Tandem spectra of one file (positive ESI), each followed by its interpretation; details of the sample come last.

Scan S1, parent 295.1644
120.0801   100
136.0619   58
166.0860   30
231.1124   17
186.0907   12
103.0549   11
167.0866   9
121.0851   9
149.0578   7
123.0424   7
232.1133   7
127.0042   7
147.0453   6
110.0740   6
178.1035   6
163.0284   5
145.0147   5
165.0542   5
Best ion formula, uncertain: C15H23N2O4+. Confidence 0.64. RT = 1.2 min.
Peaks: 103.0549: C8H7+; 120.0801: C8H10N+; 136.0619: C7H8N2O+•; 165.0542: C9H9O3+; 166.0860: C9H12NO2+; 186.0907: C12H12NO+; 231.1124: C13H15N2O2+ (C2H8O2 lost)

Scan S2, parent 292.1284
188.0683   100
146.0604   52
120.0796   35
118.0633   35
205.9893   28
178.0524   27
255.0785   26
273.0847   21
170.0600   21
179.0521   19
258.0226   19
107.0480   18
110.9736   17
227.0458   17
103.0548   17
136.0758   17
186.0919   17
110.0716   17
Best ion formula, uncertain: C14H18N3O4+. This scan alone may not settle the call. RT = 1.8 min

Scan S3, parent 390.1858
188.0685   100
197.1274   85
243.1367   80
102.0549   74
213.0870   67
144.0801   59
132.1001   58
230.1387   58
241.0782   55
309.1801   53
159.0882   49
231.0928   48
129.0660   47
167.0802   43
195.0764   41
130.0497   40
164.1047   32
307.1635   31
By mass alone: 144.0801 C10H10N+, 130.0497 C5H8NO3+, 102.0549 C4H8NO2+. RT = 1.1 min

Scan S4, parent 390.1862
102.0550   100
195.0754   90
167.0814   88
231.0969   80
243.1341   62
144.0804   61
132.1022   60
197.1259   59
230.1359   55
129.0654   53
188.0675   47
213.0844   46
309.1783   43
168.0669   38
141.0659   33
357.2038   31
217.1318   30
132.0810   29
Best ion formula, uncertain: C16H28N3O8+. Confidence 0.56. RT = 1.1 min.
Ranked candidates for C16H27N3O8 [M+H]+: Glu-Glu-Ile, CCC(C)C(NC(=O)C(CCC(=O)O)NC(=O)C(N)CCC(=O)O)C(=O)O 16%; Glu-Glu-Leu, CC(C)CC(NC(=O)C(CCC(=O)O)NC(=O)C(N)CCC(=O)O)C(=O)O 13%; Glu-Ile-Glu, CCC(C)C(NC(=O)C(N)CCC(=O)O)C(=O)NC(CCC(=O)O)C(=O)O 4%; something else 67%
Peaks: 102.0550: C4H8NO2+; 129.0654: C5H9N2O2+; 132.0810: C9H10N+; 132.1022: C6H14NO2+; 141.0659: C6H9N2O2+; 144.0804: C10H10N+; 167.0814: C8H11N2O2+; 168.0669: C11H8N2+•; 195.0754: C9H11N2O3+; 217.1318: C13H17N2O+; 231.0969: C9H15N2O5+; 243.1341: C11H19N2O4+

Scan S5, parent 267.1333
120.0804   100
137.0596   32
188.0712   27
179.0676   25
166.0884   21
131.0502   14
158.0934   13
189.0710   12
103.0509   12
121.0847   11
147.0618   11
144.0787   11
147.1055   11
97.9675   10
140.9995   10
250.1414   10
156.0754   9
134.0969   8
Ion C13H19N2O4+, likely [M+H]+ of C13H18N2O4; structure open. RT = 1.0 min

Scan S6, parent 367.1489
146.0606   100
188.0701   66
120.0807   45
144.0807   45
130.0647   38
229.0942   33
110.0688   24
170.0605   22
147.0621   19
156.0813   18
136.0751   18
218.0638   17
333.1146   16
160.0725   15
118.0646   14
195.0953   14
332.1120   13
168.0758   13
Best ion formula, uncertain: C17H23N2O7+. Confidence 0.74. RT = 1.0 min.
Peaks: 118.0646: C8H8N+; 120.0807: C8H10N+; 130.0647: C9H8N+; 136.0751: C8H10NO+; 144.0807: C10H10N+; 156.0813: C11H10N+; 170.0605: C11H8NO+; 188.0701: C11H10NO2+; 229.0942: C10H15NO5+•; 332.1120: C17H18NO6+ (H2O + NH3 lost)

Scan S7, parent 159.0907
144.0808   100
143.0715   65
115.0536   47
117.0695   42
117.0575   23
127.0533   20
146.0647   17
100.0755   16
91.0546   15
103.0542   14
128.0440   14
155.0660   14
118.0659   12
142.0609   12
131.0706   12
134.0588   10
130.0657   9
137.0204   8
Best ion formula, uncertain: C10H11N2+. RT = 1.3 min

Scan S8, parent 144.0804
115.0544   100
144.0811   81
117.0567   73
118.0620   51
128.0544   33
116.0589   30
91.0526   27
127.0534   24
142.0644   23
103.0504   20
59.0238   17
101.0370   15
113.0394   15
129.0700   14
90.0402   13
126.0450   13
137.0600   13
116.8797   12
Composition C10H10N+; not identified further. This scan alone may not settle the call. RT = 1.3 min

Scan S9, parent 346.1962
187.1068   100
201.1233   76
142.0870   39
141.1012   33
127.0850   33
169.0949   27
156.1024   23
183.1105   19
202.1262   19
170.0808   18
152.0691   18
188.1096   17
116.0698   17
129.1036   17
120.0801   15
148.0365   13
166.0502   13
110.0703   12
Best ion formula, uncertain: C15H28N3O6+. Confidence 0.53. RT = 2.7 min.
Ranked candidates for C15H27N3O6 [M+H]+: Val-Asp-Ile, CCC(C)C(NC(=O)C(CC(=O)O)NC(=O)C(N)C(C)C)C(=O)O 15%; Asp-Val-Leu, CC(C)CC(NC(=O)C(NC(=O)C(N)CC(=O)O)C(C)C)C(=O)O 5%; Leu-Asp-Val, CC(C)CC(N)C(=O)NC(CC(=O)O)C(=O)NC(C(=O)O)C(C)C 4%; Asp-Val-Ile, CCC(C)C(NC(=O)C(NC(=O)C(N)CC(=O)O)C(C)C)C(=O)O 3%; something else 73%
Peaks: 110.0703: C5H8N3+; 116.0698: C5H10NO2+; 120.0801: C8H10N+; 141.1012: C7H13N2O+; 156.1024: C8H14NO2+; 166.0502: C8H8NO3+; 170.0808: C8H12NO3+; 187.1068: C8H15N2O3+; 201.1233: C9H17N2O3+

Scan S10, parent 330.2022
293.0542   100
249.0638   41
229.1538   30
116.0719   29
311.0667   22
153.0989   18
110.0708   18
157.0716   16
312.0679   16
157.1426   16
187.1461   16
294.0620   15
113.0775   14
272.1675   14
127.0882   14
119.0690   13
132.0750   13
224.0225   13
Best ion formula, uncertain: C15H28N3O5+. This spectrum alone may not be enough to confirm it. Much of the strong signal is not assigned to this ion. RT = 1.5 min

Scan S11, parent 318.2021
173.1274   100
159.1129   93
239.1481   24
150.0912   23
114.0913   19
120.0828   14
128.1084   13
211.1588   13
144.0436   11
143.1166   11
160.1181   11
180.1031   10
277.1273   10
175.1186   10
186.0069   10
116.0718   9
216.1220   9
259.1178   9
Ion C14H28N3O5+, likely [M+H]+ of C14H27N3O5; structure open. Likely class: Carboxylic acids and derivatives. Confidence 0.70. RT = 2.4 min.
Ranked candidates for C14H27N3O5 [M+H]+: Ser-Leu-Val, CC(C)CC(NC(=O)C(N)CO)C(=O)NC(C(=O)O)C(C)C 15%; Ser-Val-Leu, CC(C)CC(NC(=O)C(NC(=O)C(N)CO)C(C)C)C(=O)O 8%; Ser-Val-Ile, CCC(C)C(NC(=O)C(NC(=O)C(N)CO)C(C)C)C(=O)O 3%; Ser-Ile-Val, CCC(C)C(NC(=O)C(N)CO)C(=O)NC(C(=O)O)C(C)C 3%; something else 71%
Peaks: 114.0913: C6H12NO+; 143.1166: C7H15N2O+; 144.0436: C9H6NO+; 150.0912: C9H12NO+; 159.1129: C7H15N2O2+; 173.1274: C8H17N2O2+; 216.1220: C10H18NO4+

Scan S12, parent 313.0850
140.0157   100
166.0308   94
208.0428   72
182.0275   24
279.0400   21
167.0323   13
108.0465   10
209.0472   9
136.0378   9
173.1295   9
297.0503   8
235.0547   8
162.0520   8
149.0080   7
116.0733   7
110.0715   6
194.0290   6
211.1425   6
Likely Acetaminophen mercapturate, CC(=O)Nc1ccc(O)c(SCC(NC(C)=O)C(=O)O)c1 (C13H16N2O5S, [M+H]+). Likely class: Carboxylic acids and derivatives. Confidence 0.75. RT = 1.7 min.
Ranked candidates for C13H16N2O5S [M+H]+: Acetaminophen mercapturate, CC(=O)Nc1ccc(O)c(SCC(NC(C)=O)C(=O)O)c1 75%; something else 25%
Peaks: 108.0465: C3H10NOS+; 140.0157: C6H6NOS+; 166.0308: C8H8NOS+; 182.0275: C8H8NO2S+ (*Sc1cc(NC(C)=O)ccc1O); 208.0428: C10H10NO2S+

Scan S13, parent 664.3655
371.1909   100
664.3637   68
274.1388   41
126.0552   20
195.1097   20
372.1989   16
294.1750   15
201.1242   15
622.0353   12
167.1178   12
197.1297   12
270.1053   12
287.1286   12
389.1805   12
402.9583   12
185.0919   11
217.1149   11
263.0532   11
By mass alone: 167.1178 C9H15N2O+, 126.0552 C6H8NO2+. RT = 2.6 min

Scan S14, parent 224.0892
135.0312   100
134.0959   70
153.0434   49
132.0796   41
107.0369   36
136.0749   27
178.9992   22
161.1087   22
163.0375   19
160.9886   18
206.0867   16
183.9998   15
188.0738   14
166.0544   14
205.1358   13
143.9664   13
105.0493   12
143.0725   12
By mass alone: 132.0796 C9H10N+. RT = 1.3 min

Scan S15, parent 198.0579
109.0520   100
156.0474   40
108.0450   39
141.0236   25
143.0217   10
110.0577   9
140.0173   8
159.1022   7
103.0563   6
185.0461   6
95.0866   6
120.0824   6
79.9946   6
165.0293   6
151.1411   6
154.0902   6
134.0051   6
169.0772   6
Ion C9H12NO2S+, likely [M+H]+ of C9H11NO2S; structure open. Confidence 0.83. RT = 2.7 min.
Peaks: 108.0450: C6H6NO+ (C3H6OS lost); 109.0520: C6H7NO+•; 134.0051: C7H4NS+ (C2H8O2 lost); 141.0236: C6H7NOS+•; 156.0474: C7H10NOS+ (C2H2O lost)

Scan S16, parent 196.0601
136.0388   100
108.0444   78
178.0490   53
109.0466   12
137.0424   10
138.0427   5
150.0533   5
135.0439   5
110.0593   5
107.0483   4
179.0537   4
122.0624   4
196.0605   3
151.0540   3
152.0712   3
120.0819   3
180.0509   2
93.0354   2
Likely N-Acetyl Mesalazine, CC(=O)Nc1ccc(O)c(C(=O)O)c1 (C9H9NO4, [M+H]+). Likely class: Benzene and substituted derivatives. Confidence 0.84. RT = 1.6 min.
Ranked candidates for C9H9NO4 [M+H]+: N-Acetyl Mesalazine, CC(=O)Nc1ccc(O)c(C(=O)O)c1 84%; something else 16%
Peaks: 107.0483: C7H7O+ (C2H3NO3 lost); 108.0444: C6H6NO+ (C3H4O3 lost); 110.0593: C6H8NO+ (C3H2O3 lost); 135.0439: C8H7O2+ (CH3NO2 lost); 136.0388: C7H6NO2+ (C2H4O2 lost); 178.0490: C9H8NO3+ (H2O lost); 196.0605: C9H10NO4+ (precursor)

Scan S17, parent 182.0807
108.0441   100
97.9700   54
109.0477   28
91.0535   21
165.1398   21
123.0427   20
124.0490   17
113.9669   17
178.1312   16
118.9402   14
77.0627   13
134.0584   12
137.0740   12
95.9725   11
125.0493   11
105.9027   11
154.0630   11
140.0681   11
Ion C9H12NO3+, likely [M+H]+ of C9H11NO3; structure open. Much of the strong signal is not assigned to this ion. RT = 1.1 min

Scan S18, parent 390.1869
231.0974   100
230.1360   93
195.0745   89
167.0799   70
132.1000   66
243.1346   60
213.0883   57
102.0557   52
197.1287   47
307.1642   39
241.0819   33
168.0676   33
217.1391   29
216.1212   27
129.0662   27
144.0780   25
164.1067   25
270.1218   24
Best ion formula, uncertain: C16H28N3O8+. Confidence 0.56. RT = 1.3 min.
Ranked candidates for C16H27N3O8 [M+H]+: Glu-Glu-Leu, CC(C)CC(NC(=O)C(CCC(=O)O)NC(=O)C(N)CCC(=O)O)C(=O)O 20%; Glu-Glu-Ile, CCC(C)C(NC(=O)C(CCC(=O)O)NC(=O)C(N)CCC(=O)O)C(=O)O 11%; something else 69%
Peaks: 129.0662: C5H9N2O2+; 164.1067: C10H14NO+; 167.0799: C8H11N2O2+; 168.0676: C11H8N2+•; 197.1287: C10H17N2O2+; 213.0883: C12H11N3O+•; 216.1212: C10H18NO4+; 231.0974: C9H15N2O5+; 241.0819: C10H13N2O5+; 243.1346: C11H19N2O4+; 270.1218: C15H16N3O2+

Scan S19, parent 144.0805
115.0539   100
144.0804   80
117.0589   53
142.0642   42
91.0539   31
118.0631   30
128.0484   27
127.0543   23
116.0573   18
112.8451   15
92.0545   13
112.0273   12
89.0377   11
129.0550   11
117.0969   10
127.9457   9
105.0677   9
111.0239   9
Composition C10H10N+; not identified further. This scan alone may not settle the call. RT = 1.5 min

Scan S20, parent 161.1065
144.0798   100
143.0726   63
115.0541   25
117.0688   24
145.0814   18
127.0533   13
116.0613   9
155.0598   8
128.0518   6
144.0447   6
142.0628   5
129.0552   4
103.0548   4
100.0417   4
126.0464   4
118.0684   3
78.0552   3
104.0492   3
Likely Tryptamine, NCCc1c[nH]c2ccccc12 (C10H12N2, [M+H]+). Likely class: Indoles and derivatives. Confidence 0.81. RT = 1.3 min.
Ranked candidates for C10H12N2 [M+H]+: Tryptamine, NCCc1c[nH]c2ccccc12 81%; something else 19%
Peaks: 115.0541: C9H7+ (CH6N2 lost); 117.0688: C9H9+ (CH4N2 lost); 143.0726: C10H9N+•; 144.0798: C10H10N+ (NH3 lost)

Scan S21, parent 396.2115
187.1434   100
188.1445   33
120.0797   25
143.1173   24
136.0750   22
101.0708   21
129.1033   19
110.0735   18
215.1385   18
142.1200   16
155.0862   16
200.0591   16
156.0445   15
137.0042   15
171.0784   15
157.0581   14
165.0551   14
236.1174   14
Ion C19H30N3O6+, likely [M+H]+ of C19H29N3O6; structure open. Likely class: Polypeptides. This scan alone may not settle the call. Confidence 0.83. RT = 2.7 min.
Ranked candidates for C19H29N3O6 [M+H]+: Thr-Ile-Tyr, CCC(C)C(NC(=O)C(N)C(C)O)C(=O)NC(Cc1ccc(O)cc1)C(=O)O 6%; Thr-Leu-Tyr, CC(C)CC(NC(=O)C(N)C(C)O)C(=O)NC(Cc1ccc(O)cc1)C(=O)O 6%; something else 88%
Peaks: 101.0708: C4H9N2O+; 120.0797: C8H10N+; 136.0750: C8H10NO+; 143.1173: C7H15N2O+; 156.0445: C10H6NO+; 165.0551: C9H9O3+; 171.0784: C10H9N3+•; 187.1434: C9H19N2O2+; 215.1385: C10H19N2O3+; 236.1174: C17H16O+•

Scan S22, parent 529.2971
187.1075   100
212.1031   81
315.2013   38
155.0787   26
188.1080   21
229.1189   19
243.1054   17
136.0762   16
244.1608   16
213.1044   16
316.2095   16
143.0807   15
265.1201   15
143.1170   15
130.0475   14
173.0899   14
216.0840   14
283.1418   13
By mass alone: 143.0807 C6H11N2O2+, 136.0762 C8H10NO+. Often a marker: 136.0762 (tyrosine immonium); isomers are possible. RT = 2.6 min

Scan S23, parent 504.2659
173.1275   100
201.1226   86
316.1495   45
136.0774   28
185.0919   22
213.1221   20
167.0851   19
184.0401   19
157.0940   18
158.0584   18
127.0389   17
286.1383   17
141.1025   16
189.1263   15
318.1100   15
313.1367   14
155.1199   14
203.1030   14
Best ion formula, uncertain: C21H38N5O9+. Confidence 0.78. RT = 2.6 min.
Peaks: 127.0389: C6H7O3+; 141.1025: C7H13N2O+; 158.0584: C8H6N4+•; 167.0851: C13H11+; 173.1275: C8H17N2O2+; 185.0919: C8H13N2O3+; 189.1263: C13H17O+; 201.1226: C9H17N2O3+; 203.1030: C8H15N2O4+; 213.1221: C10H17N2O3+; 286.1383: C12H20N3O5+; 316.1495: C13H22N3O6+

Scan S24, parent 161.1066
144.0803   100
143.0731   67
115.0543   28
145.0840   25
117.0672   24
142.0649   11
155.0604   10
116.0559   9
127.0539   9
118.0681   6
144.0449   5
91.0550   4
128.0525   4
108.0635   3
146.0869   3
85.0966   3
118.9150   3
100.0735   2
Likely Tryptamine, NCCc1c[nH]c2ccccc12 (C10H12N2, [M+H]+). Likely class: Indoles and derivatives. Confidence 0.82. RT = 1.4 min.
Ranked candidates for C10H12N2 [M+H]+: Tryptamine, NCCc1c[nH]c2ccccc12 82%; something else 18%
Peaks: 115.0543: C9H7+ (CH6N2 lost); 143.0731: C10H9N+•; 144.0803: C10H10N+ (NH3 lost)

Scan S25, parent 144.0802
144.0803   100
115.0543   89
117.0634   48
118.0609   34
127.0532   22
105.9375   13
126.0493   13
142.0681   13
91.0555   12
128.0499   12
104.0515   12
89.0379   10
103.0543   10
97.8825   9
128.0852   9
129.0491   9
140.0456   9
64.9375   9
Composition C10H10N+; not identified further. This scan alone may not settle the call. RT = 1.5 min

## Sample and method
Organisms in the study include: Homo sapiens, Rattus norvegicus
Mass spectrometer: maXis
Preparation in this study: Stool extracts, C18 reversed-phase UHPLC, Bruker maXis Impact QTOF, positive polarity LC-MS/MS.
Method: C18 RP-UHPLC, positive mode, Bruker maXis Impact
Material: stool
Project: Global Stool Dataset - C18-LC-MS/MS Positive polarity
Keywords: Stool
MassIVE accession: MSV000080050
